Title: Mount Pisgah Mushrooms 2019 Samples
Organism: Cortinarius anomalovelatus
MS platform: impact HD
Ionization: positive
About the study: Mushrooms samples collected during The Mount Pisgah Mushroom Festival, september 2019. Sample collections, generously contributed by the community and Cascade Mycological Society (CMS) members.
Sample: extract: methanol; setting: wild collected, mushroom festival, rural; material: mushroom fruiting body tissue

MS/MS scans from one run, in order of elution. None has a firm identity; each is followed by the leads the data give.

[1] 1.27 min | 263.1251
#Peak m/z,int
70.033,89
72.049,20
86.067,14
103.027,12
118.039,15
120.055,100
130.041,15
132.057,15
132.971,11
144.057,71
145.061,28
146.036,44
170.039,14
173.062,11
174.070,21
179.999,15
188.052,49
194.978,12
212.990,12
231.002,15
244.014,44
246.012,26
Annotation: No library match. Formula: undetermined. Low-mass fragments fit 120.055 C6H6N3+.

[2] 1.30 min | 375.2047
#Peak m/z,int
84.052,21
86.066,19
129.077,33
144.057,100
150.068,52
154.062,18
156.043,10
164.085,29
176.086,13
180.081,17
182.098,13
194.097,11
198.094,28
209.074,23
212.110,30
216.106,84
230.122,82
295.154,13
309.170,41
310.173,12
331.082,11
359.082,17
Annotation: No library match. Formula: undetermined.

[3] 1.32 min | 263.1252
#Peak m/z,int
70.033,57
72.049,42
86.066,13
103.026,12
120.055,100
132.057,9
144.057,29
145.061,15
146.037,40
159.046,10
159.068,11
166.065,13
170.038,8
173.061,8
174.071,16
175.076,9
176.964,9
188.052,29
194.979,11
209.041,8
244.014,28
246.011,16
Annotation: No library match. Formula: undetermined. Low-mass fragments fit 145.061 C5H9N2O3+, 120.055 C6H6N3+.

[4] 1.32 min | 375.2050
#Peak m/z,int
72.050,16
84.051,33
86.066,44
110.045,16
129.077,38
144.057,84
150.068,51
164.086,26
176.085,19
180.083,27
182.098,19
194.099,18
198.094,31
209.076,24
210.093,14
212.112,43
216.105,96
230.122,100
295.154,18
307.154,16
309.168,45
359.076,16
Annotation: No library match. Formula: undetermined.

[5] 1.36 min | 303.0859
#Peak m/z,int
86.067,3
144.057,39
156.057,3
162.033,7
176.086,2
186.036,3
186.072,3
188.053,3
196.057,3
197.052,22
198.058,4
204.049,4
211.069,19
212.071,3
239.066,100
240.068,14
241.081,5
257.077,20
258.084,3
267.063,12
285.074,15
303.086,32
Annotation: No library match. Formula: undetermined. Neutral losses: H2O to 285.074, 2 H2O to 267.063.

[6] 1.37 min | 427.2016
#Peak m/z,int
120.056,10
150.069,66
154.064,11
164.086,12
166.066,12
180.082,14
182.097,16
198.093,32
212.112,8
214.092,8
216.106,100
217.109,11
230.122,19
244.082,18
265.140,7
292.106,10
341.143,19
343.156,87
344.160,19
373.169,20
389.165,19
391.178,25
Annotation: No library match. Candidate ion formulas, none certain: C19H31N4O5S+, score 0.13. Neutral losses: 2 H2O to 391.178, 3 H2O to 373.169.

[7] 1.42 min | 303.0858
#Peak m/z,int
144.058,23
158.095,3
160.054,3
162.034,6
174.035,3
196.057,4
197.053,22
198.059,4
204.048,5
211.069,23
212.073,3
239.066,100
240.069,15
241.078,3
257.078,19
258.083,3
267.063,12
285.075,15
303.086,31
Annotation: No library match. Formula: undetermined. Neutral losses: H2O to 285.075, 2 H2O to 267.063.

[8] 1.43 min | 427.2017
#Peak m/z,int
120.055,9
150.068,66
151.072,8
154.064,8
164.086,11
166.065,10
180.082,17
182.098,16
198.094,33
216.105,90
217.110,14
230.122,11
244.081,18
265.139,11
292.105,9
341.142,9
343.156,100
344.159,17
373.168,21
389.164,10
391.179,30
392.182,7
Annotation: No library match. Formula: undetermined. Neutral losses: 2 H2O to 391.179, 3 H2O to 373.168. Low-mass fragments fit 120.055 C6H6N3+.

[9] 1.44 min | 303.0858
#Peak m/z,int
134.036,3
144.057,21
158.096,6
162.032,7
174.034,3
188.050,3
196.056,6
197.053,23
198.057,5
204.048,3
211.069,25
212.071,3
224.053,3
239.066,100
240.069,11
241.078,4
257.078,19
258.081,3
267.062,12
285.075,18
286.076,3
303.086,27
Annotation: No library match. Formula: undetermined. Neutral losses: H2O to 285.075.

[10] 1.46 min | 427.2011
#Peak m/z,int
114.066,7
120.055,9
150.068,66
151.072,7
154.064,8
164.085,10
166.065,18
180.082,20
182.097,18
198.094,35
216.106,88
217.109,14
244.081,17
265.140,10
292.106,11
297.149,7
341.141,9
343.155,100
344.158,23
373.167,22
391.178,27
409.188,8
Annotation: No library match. Formula: undetermined. Neutral losses: 2 H2O to 391.178, 3 H2O to 373.167. Low-mass fragments fit 120.055 C6H6N3+, 114.066 C4H8N3O+.

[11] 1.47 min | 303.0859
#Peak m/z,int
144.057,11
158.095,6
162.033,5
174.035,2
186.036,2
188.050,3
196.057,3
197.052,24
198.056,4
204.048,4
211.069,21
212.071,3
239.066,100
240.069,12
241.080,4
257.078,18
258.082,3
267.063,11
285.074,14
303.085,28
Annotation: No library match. Formula: undetermined. Neutral losses: H2O to 285.074, 2 H2O to 267.063.

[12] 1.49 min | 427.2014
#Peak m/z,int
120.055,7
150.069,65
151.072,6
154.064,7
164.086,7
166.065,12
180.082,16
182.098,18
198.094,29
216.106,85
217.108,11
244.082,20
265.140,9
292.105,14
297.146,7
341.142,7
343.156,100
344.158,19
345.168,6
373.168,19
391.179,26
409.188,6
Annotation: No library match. Formula: undetermined. Neutral losses: 2 H2O to 391.179, 3 H2O to 373.168. Low-mass fragments fit 120.055 C6H6N3+.

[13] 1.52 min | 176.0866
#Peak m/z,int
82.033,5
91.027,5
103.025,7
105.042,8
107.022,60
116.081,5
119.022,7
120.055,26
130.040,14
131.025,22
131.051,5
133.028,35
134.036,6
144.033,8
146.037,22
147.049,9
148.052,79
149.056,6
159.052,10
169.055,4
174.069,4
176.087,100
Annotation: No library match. Formula: undetermined.

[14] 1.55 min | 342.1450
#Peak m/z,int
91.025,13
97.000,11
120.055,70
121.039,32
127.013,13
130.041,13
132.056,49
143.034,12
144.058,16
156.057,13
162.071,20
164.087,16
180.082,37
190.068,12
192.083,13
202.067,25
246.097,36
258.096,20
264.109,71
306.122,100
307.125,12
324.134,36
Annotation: Likely calcium adduct ion: CaC12H27N2O5Na+. Confidence 0.51.

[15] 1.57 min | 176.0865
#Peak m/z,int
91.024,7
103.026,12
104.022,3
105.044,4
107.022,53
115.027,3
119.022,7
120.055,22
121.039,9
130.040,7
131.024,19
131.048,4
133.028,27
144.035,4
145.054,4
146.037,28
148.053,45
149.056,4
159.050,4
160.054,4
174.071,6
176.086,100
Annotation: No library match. Formula: undetermined.

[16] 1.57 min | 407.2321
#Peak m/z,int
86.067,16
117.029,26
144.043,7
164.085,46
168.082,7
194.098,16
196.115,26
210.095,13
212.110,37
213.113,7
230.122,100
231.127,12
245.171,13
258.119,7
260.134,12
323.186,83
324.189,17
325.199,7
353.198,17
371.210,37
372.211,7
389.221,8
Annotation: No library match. Formula: undetermined. Neutral losses: 2 H2O to 371.210. Low-mass fragments fit 168.082 C12H10N+.

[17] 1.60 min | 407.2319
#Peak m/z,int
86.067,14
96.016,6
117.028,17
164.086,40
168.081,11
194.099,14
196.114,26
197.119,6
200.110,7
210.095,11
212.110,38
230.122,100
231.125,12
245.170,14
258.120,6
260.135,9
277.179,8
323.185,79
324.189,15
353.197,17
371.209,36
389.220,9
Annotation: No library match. Formula: undetermined. Neutral losses: 2 H2O to 371.209.

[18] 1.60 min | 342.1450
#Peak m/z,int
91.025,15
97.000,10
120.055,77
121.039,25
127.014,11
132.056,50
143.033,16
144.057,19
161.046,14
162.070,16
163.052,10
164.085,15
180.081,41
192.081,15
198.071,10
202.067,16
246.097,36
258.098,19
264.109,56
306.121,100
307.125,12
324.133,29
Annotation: Likely calcium adduct ion: CaC12H27N2O5Na+. Confidence 0.51.

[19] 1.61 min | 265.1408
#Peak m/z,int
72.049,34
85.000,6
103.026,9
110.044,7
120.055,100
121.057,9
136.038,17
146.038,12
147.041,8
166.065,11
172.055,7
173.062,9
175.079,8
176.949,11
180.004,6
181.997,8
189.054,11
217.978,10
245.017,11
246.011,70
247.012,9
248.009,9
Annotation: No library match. Formula: undetermined. Low-mass fragments fit 120.055 C6H6N3+.

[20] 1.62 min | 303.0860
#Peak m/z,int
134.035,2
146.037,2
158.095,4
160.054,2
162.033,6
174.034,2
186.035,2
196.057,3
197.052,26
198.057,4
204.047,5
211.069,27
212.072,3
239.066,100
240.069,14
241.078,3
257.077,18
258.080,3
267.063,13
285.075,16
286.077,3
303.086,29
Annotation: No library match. Formula: undetermined. Neutral losses: H2O to 285.075, 2 H2O to 267.063.

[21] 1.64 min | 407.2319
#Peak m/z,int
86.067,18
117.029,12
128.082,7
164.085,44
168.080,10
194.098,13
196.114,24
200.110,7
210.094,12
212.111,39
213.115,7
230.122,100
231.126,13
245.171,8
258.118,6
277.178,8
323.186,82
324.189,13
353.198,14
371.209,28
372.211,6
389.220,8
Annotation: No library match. Formula: undetermined. Neutral losses: 2 H2O to 371.209, 3 H2O to 353.198.

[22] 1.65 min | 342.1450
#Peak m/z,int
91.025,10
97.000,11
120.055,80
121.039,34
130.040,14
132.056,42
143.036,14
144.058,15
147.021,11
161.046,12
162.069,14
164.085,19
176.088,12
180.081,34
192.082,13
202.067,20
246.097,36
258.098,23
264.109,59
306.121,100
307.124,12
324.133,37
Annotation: Likely calcium adduct ion: CaC12H27N2O5Na+. Confidence 0.51.
